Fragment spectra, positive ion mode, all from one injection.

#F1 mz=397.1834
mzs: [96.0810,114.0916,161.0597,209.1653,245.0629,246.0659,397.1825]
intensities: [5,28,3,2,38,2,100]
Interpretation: Small ions: 114.0916 C6H12NO+, 96.0810 C6H10N+. Formula: undetermined. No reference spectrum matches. Elutes at 183 s.

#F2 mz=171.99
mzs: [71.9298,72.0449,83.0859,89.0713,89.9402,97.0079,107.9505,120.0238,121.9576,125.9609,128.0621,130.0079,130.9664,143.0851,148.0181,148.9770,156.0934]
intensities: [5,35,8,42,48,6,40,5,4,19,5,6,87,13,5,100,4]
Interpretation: Likely inorganic or metal-containing ion. Elutes at 182 s.

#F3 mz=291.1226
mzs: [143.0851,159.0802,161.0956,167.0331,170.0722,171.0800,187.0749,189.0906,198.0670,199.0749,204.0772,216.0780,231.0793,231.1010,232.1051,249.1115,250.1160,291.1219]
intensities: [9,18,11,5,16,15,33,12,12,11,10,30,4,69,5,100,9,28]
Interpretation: Small ions: 143.0851 C11H11+. Formula: undetermined. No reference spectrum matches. Elutes at 183 s.

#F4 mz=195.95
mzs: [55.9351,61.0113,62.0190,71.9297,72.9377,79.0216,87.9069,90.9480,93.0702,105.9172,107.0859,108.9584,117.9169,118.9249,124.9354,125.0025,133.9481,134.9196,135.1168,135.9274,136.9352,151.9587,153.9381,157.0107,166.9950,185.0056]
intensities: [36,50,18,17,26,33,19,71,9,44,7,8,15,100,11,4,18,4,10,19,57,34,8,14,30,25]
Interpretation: Likely inorganic or metal-containing ion. Elutes at 181 s.

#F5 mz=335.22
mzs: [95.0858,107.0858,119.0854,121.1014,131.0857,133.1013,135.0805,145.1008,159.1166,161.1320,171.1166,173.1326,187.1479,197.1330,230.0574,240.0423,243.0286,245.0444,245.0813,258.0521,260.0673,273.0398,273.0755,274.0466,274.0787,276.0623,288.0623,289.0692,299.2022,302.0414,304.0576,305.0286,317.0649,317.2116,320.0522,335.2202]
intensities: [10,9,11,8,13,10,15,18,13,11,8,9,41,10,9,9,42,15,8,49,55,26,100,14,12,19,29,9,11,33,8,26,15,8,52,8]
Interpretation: Small ions: 173.1326 C13H17+, 171.1166 C13H15+, 159.1166 C12H15+, 145.1008 C11H13+, 135.0805 C9H11O+, 131.0857 C10H11+, 119.0854 C9H11+, 107.0858 C8H11+, 95.0858 C7H11+. Formula: undetermined. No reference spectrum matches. Elutes at 185 s.

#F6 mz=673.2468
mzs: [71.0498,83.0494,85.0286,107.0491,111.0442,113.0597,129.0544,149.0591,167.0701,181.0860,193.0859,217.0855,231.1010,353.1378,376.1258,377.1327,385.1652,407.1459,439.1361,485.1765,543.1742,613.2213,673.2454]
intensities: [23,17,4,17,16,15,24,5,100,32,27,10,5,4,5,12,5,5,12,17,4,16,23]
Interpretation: Small ions: 113.0597 C6H9O2+, 111.0442 C6H7O2+, 107.0491 C7H7O+, 83.0494 C5H7O+, 71.0498 C4H7O+. Formula: undetermined. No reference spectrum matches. Elutes at 184 s.

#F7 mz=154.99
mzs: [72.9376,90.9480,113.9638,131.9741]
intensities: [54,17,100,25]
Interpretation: Likely inorganic or metal-containing ion. Elutes at 182 s.

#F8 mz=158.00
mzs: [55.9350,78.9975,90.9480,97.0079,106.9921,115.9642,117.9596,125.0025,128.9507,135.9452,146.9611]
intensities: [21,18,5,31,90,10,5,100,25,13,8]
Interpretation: Likely inorganic or metal-containing ion. Elutes at 181 s.

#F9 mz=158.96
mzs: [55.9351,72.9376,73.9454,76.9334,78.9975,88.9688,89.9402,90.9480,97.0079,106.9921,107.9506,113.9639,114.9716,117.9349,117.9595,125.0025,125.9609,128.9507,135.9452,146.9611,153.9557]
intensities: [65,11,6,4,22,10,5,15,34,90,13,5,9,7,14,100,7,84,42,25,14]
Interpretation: Likely inorganic or metal-containing ion. Elutes at 184 s.

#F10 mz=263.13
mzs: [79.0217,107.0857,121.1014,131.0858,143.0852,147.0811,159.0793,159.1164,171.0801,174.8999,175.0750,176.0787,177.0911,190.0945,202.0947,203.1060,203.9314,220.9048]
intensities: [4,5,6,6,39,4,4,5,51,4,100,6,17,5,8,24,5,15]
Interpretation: Small ions: 143.0852 C11H11+, 131.0858 C10H11+, 107.0857 C8H11+. Formula: undetermined. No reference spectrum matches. Elutes at 183 s.

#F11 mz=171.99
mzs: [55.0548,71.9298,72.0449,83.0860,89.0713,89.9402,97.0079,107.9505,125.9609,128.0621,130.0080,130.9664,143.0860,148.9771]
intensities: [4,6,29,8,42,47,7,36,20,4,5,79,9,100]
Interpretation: Likely inorganic or metal-containing ion. Elutes at 185 s.

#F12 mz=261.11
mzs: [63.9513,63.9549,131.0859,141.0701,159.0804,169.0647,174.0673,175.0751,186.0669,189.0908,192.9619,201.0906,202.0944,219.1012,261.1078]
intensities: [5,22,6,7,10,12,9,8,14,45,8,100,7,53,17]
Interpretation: Small ions: 131.0859 C10H11+. Formula: undetermined. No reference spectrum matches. Elutes at 183 s.

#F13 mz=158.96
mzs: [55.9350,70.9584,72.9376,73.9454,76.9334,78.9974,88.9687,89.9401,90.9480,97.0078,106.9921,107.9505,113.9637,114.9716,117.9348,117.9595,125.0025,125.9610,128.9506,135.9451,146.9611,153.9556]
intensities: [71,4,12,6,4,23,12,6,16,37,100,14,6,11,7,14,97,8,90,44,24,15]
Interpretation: Likely inorganic or metal-containing ion. Elutes at 181 s.

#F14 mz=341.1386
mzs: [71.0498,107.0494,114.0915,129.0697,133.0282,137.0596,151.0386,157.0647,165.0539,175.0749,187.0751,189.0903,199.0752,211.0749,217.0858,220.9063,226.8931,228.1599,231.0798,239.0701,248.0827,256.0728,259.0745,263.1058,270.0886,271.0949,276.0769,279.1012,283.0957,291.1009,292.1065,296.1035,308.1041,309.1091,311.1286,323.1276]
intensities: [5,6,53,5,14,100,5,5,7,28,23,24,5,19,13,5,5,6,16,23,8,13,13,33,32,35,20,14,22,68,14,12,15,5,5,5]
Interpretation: Small ions: 129.0697 C10H9+, 114.0915 C6H12NO+, 107.0494 C7H7O+, 71.0498 C4H7O+. Formula: undetermined. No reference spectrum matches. Elutes at 181 s.

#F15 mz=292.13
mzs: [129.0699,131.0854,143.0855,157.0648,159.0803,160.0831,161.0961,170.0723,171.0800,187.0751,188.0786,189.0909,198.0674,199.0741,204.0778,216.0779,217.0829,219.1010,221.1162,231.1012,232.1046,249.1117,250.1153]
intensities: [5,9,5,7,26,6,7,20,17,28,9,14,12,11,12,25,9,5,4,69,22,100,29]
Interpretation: Likely calcium adduct ion: CaC10H24N2O5+. Elutes at 185 s.

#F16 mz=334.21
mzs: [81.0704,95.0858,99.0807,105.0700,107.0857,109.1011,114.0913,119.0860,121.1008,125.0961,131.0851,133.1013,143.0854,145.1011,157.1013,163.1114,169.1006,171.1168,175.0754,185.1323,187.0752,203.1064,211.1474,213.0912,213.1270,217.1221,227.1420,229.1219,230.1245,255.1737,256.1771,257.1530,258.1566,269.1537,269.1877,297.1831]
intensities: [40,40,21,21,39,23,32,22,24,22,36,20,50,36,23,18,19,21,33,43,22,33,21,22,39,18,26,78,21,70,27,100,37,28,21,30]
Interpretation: Small ions: 131.0851 C10H11+, 125.0961 C8H13O+, 119.0860 C9H11+, 114.0913 C6H12NO+, 109.1011 C8H13+, 107.0857 C8H11+, 105.0700 C8H9+, 99.0807 C6H11O+, 95.0858 C7H11+, 81.0704 C6H9+. Formula: undetermined. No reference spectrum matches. Elutes at 182 s.

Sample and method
Organism or sample type: Euphorbiaceae
Instrument: Q-Exactive Plus
Preparation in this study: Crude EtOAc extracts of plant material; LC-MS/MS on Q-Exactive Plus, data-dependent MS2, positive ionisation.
Method: Q-Exactive Plus, ddMS2, positive mode
Setting: New Caledonia
Material: plant crude extract
Extract: ethyl acetate
Title: New Caledonian Euphorbiaceae part2
